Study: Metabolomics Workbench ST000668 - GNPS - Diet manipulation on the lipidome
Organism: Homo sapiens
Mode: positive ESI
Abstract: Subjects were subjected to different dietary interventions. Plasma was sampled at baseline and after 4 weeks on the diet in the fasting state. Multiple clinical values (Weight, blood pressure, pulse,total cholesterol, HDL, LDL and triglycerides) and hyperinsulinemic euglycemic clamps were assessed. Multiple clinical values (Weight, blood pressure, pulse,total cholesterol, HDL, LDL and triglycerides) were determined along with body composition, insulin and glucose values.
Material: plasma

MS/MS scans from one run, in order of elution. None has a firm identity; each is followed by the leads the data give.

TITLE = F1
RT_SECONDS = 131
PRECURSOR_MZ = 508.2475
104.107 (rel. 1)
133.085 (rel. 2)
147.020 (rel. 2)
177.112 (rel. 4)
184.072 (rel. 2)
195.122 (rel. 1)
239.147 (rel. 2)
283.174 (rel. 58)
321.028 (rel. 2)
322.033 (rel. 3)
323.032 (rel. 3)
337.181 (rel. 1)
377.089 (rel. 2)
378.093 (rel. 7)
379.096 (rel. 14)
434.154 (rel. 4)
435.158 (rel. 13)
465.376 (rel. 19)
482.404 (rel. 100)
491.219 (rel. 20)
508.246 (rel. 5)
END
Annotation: Tentative composition C23H42NO7P2+. The selected precursor is its M+2 isotope peak.

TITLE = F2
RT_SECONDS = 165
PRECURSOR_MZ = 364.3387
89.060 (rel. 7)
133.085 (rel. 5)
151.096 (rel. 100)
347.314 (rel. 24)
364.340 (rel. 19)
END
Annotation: Likely 2-[2-(2-tetradecoxyethoxy)ethoxy]ethanol, CCCCCCCCCCCCCCOCCOCCOCCO or a close isomer (C20H42O4, [M+NH4]+). (p = 0.72).
Peak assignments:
  151.096: C6H15O4+
  347.314: C20H43O4+ (loss of NH3)
  364.340: C20H46NO4+ precursor
Possible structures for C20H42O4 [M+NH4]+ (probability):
  72% 2-[2-(2-tetradecoxyethoxy)ethoxy]ethanol, CCCCCCCCCCCCCCOCCOCCOCCO
  28% other

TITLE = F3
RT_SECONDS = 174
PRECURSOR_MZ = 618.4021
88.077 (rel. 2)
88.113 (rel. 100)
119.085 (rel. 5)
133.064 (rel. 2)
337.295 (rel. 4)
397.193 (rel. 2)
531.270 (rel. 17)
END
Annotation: Fragments with one fitting formula: 119.085 C9H11+, 88.113 C5H14N+. Tentative formulas, best first: C28H60NO13+ (69% of fragment height). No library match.
